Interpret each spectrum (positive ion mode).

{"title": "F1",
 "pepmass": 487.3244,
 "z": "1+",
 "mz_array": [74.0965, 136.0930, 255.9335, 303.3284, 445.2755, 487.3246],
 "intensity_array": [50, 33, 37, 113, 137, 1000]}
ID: Best ion formula, uncertain: C24H48NaO8+. This ion alone may not settle the call. Elutes at 274 s.

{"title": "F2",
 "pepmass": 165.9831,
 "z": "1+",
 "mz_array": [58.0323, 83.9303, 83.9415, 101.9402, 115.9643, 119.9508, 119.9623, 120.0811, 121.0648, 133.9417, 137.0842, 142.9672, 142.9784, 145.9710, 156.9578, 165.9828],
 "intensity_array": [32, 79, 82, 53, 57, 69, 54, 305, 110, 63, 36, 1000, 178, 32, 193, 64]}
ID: Likely inorganic or metal-containing ion. Elutes at 277 s.

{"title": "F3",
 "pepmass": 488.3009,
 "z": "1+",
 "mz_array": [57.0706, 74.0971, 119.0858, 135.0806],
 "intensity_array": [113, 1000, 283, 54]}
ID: Best ion formula, uncertain: C28H42NO6+. This scan alone may not settle the call. Elutes at 278 s.
Fragment ions: 57.0706 = C4H9+; 74.0971 = C4H12N+; 119.0858 = C9H11+; 135.0806 = C9H11O+

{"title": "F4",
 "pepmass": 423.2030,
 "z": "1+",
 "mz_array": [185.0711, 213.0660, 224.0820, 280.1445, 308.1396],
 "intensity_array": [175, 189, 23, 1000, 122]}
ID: [M+H]+ of C23H26N4O4; a weak lead is CC(C)CC(NC(=O)c1cc2c(cn1)[nH]c1ccccc12)C(=O)N1CCCC1C(=O)O or something close to it. Class: Carboxylic acids and derivatives. Elutes at 274 s.
Candidates for C23H26N4O4 [M+H]+, with the chance of each: CC(C)CC(NC(=O)c1cc2c(cn1)[nH]c1ccccc12)C(=O)N1CCCC1C(=O)O: 0.65; CCC(C)C(NC(=O)c1cc2c(cn1)[nH]c1ccccc12)C(=O)N1CCCC1C(=O)O: 0.06; none of these: 0.29
Fragment ions: 185.0711 = C11H9N2O+; 213.0660 = C12H9N2O2+; 280.1445 = C17H18N3O+; 308.1396 = C18H18N3O2+

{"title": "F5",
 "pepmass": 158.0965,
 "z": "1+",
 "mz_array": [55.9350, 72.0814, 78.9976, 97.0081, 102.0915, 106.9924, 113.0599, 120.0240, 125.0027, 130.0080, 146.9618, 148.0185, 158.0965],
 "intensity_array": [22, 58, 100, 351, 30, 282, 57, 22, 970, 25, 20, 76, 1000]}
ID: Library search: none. No formula scored well. Elutes at 273 s.

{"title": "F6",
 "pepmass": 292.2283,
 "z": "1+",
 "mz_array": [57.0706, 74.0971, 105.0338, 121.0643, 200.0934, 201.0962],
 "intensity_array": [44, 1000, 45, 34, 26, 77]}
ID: Best ion formula, uncertain: C18H30NO2+. Elutes at 277 s.
Fragment ions: 57.0706 = C4H9+; 74.0971 = C4H12N+; 105.0338 = C7H5O+

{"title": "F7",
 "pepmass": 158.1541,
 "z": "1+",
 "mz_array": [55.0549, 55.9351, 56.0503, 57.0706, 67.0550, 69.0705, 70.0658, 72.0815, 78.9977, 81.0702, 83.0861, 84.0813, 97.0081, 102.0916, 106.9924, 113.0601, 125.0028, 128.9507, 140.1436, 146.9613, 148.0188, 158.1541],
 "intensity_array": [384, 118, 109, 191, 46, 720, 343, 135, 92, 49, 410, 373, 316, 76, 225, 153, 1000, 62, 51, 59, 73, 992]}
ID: Likely formula C9H19NO ([M+H]+, ion C9H20NO+). Elutes at 285 s.
Fragment ions: 55.0549 = C4H7+; 56.0503 = C3H6N+; 57.0706 = C4H9+; 67.0550 = C5H7+; 69.0705 = C5H9+; 70.0658 = C4H8N+; 72.0815 = C4H10N+; 81.0702 = C6H9+; 83.0861 = C6H11+; 84.0813 = C5H10N+; 102.0916 = C5H12NO+; 140.1436 = C9H18N+; 158.1541 = C9H20NO+ (precursor)

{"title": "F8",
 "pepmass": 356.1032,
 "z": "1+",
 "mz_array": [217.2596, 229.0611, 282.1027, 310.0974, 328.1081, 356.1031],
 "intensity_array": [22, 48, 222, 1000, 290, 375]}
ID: [M+H]+ of C21H13N3O3, probably Pityriacitrin B, O=C(O)c1cc2c([nH]c3ccccc32)c(C(=O)c2c[nH]c3ccccc23)n1. Elutes at 281 s.
Candidates for C21H13N3O3 [M+H]+, with the chance of each: Pityriacitrin B, O=C(O)c1cc2c([nH]c3ccccc32)c(C(=O)c2c[nH]c3ccccc23)n1: 0.74; none of these: 0.26
Fragment ions: 229.0611 = C12H9N2O3+; 282.1027 = C19H12N3+; 310.0974 = C20H12N3O+; 328.1081 = C20H14N3O2+; 356.1031 = C21H14N3O3+ (precursor)

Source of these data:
Organism: Bacillus subtilis
Study design: Bacillus subtilis was exposed to the antibiotics sulfamethoxazole and sulfadimethoxine and the pesticide asulam to look for biotransformation products. Chemical proportionality analysis was used to link parent compounds to their metabolites. Controls without xenobiotic were run alongside.
This injection: treatment: sulfadimethoxine
Project: ChemProp2-Xenobiotic Metabolism
